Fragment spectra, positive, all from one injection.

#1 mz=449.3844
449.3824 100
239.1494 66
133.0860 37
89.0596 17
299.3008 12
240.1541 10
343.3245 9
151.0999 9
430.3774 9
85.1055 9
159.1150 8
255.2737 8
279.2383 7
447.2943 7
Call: Likely formula C25H52O6 ([M+H]+, ion C25H53O6+). A better scan would help confirm this. RT = 453 s.
Chance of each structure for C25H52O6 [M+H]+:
CCCCCCCCCCCCCCCOCCOCCOCCOCCOCCO 0.39
CCCCCCCCCCOCCOCCOCCOCCOCCOCCCCC 0.05
CCCCCCCCOCCOCCOCCOCCOCCOCCCCCCC 0.05
something else 0.51

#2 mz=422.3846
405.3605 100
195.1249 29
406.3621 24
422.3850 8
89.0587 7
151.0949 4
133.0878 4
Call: Ion formula probably C23H52NO5+. A better scan would help confirm this. RT = 454 s

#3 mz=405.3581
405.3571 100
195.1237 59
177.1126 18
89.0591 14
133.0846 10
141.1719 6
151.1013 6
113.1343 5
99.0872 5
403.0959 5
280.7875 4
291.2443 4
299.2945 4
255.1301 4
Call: Likely formula C23H48O5 ([M+H]+, ion C23H49O5+). A better scan would help confirm this. RT = 455 s.
Chance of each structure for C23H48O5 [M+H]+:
2-[2-[2-(2-pentadecoxyethoxy)ethoxy]ethoxy]ethanol, CCCCCCCCCCCCCCCOCCOCCOCCOCCO 0.25
2-[2-[2-(4-tridecoxybutoxy)ethoxy]ethoxy]ethanol, CCCCCCCCCCCCCOCCCCOCCOCCOCCO 0.04
1-[2-[2-[2-(2-pentoxyethoxy)ethoxy]ethoxy]ethoxy]decane, CCCCCCCCCCOCCOCCOCCOCCOCCCCC 0.04
1-[2-[2-[2-(2-heptoxyethoxy)ethoxy]ethoxy]ethoxy]octane, CCCCCCCCOCCOCCOCCOCCOCCCCCCC 0.03
2-[2-[2-(2-pentadecan-8-yloxyethoxy)ethoxy]ethoxy]ethanol, CCCCCCCC(CCCCCCC)OCCOCCOCCOCCO 0.03
something else 0.61

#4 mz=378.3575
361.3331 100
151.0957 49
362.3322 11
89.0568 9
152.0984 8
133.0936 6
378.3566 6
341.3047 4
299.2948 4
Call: Likely formula C21H44O4 ([M+NH4]+, ion C21H48NO4+). A better scan would help confirm this. RT = 455 s.
Chance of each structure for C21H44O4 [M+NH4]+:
2-[2-(2-pentadecoxyethoxy)ethoxy]ethanol, CCCCCCCCCCCCCCCOCCOCCOCCO 0.41
CCC(C)CCCCCCCCCCCOCCOCCOCCO (in silico) 0.03
something else 0.56

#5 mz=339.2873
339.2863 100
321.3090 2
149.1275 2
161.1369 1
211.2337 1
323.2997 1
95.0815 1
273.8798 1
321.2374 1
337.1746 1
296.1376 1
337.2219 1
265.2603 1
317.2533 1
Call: Ion formula probably C21H39O3+. A better scan would help confirm this. RT = 456 s

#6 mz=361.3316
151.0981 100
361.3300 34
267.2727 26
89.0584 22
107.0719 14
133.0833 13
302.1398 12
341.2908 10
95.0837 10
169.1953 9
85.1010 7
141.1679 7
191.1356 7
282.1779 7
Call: Likely formula C21H44O4 ([M+H]+, ion C21H45O4+). Much of the strong signal is not assigned to this ion. RT = 456 s

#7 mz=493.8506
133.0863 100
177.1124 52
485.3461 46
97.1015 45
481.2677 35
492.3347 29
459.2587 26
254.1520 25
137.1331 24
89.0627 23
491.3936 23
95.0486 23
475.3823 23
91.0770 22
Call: Small ions: 137.1331 C10H17+, 97.1015 C7H13+. No formula scored well. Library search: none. RT = 457 s

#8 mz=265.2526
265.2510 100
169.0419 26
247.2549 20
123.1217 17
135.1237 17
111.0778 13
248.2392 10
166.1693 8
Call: Composition C18H33O+; not identified further. A better scan would help confirm this. RT = 457 s

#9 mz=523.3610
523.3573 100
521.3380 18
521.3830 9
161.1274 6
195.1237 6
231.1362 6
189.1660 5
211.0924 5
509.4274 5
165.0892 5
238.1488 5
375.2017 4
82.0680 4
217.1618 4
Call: Ion formula probably C28H52NaO7+. A better scan would help confirm this. RT = 458 s

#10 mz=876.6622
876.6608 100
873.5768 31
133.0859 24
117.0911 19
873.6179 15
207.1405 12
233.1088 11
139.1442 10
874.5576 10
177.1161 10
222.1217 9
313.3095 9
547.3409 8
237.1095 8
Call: Ion formula probably C44H94NO15+. A better scan would help confirm this. RT = 459 s

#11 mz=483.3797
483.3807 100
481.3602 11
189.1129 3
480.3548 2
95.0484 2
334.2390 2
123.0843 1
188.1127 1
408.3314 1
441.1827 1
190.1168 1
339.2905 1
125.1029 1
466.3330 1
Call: Ion formula probably C30H52NaO3+. RT = 460 s

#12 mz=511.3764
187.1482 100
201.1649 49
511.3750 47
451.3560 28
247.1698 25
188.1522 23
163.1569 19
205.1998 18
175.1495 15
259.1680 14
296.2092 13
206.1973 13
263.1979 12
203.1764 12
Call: Precursor loses C2H4O2 to 451.3560. Ion formula probably C33H51O4+. RT = 460 s

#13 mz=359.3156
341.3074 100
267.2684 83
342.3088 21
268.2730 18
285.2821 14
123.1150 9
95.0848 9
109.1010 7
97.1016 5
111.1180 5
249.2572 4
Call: Probably MG 18:0, C21H42O4, as [M+H]+. RT = 461 s

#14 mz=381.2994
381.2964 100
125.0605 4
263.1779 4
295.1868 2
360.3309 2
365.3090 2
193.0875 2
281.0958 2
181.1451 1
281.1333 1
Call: Ion formula probably C21H42NaO4+. This ion alone may not settle the call. RT = 461 s

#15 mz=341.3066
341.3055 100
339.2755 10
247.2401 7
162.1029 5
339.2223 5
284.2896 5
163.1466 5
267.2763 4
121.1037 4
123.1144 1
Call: Ion formula probably C21H41O3+. A better scan would help confirm this. RT = 462 s

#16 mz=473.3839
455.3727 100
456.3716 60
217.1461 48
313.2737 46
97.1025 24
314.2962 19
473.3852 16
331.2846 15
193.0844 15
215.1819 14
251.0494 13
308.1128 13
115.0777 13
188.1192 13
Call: Precursor loses H2O to 455.3727. Composition C27H53O6+; not identified further. A better scan would help confirm this. RT = 464 s

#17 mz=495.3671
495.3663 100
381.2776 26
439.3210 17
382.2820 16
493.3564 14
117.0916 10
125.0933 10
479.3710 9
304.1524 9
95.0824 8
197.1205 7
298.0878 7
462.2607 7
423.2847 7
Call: Ion formula probably C27H52NaO6+. This ion alone may not settle the call. RT = 464 s

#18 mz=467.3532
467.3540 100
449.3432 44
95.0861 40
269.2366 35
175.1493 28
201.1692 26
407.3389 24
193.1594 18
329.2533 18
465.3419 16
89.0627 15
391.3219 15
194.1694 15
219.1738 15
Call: Precursor loses H2O to 449.3432. Ion formula probably C31H47O3+. Much of the strong signal is not assigned to this ion. RT = 467 s

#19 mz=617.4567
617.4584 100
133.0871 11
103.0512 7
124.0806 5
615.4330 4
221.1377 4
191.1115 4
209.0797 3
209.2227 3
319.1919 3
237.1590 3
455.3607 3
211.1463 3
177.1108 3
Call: Ion formula probably C32H66NaO9+. This ion alone may not settle the call. RT = 467 s

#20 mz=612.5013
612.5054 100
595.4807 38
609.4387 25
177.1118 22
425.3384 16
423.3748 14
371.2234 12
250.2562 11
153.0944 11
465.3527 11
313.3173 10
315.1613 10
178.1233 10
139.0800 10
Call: Ion formula probably C32H70NO9+. A better scan would help confirm this. RT = 467 s

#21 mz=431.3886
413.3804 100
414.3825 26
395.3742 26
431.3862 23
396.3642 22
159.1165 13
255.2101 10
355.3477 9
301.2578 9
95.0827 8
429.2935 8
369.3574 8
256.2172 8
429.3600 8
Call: Ion formula probably C29H51O2+. RT = 468 s

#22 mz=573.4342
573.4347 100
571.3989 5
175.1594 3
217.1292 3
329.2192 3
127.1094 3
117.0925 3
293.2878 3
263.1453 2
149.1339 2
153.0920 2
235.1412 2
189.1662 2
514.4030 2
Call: Ion formula probably C30H62NaO8+. This ion alone may not settle the call. RT = 468 s

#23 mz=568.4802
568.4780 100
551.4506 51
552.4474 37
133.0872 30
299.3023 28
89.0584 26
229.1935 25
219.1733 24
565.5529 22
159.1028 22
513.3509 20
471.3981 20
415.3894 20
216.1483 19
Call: Precursor loses NH3 to 551.4506. Composition C30H66NO8+; not identified further. A better scan would help confirm this. RT = 468 s

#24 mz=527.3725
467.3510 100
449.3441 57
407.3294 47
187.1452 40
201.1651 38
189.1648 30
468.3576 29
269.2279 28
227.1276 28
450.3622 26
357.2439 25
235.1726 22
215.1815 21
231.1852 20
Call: Precursor loses C2H4O2 to 467.3510. Ion formula probably C33H51O5+. Class: Prenol lipids. RT = 468 s.
Chance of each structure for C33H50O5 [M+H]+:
COC(=O)C12CCC(C)(C)CC1C1=CCC3C4(C)CC(OC(C)=O)C(=O)C(C)(C)C4CCC3(C)C1(C)CC2 0.15
COC(=O)C12CCC(C)(C)CC1C1=CCC3C4(C)CCC(=O)C(C)(COC(C)=O)C4CCC3(C)C1(C)CC2 0.05
COC(=O)C1(C)CCC2(C)CCC3(C)C(=C2C1)CC1C(=O)C2(C)CCC(OC(C)=O)C(C)(C)C2CCC13C 0.04
COC(=O)C12CCC(C)(C)CC1C1=CCC3C4(C)CCC(=O)C(C)(C)C4CCC3(C)C1(COC(C)=O)CC2 0.03
something else 0.73

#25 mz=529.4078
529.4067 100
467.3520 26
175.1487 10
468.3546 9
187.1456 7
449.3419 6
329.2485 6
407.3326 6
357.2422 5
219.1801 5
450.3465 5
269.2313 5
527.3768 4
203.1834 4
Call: Composition C28H58NaO7+; not identified further. This ion alone may not settle the call. RT = 468 s

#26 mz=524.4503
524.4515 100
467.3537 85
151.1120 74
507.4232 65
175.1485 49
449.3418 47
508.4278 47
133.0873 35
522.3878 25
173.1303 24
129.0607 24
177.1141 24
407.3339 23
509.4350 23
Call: Precursor loses NH3 to 507.4232. Composition C28H62NO7+; not identified further. A better scan would help confirm this. RT = 469 s

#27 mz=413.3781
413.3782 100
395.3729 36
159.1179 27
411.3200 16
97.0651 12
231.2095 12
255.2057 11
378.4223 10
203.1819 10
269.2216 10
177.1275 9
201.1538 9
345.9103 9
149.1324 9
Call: Ion formula probably C29H49O+. RT = 469 s

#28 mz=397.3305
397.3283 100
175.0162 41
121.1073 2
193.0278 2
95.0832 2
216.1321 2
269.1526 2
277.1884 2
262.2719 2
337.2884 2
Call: Ion formula probably C22H46NaO4+. This ion alone may not settle the call. RT = 473 s

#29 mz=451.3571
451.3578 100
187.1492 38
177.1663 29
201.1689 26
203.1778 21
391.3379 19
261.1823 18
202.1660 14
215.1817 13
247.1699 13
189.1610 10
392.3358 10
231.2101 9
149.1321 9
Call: Precursor loses C2H4O2 to 391.3379. Composition C31H47O2+; not identified further. A better scan would help confirm this. RT = 474 s

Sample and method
Species: Homo sapiens
MS platform: maXis
Preparation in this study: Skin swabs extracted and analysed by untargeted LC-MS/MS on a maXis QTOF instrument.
Material: skin swab
Clinical group: psoriasis
Dataset: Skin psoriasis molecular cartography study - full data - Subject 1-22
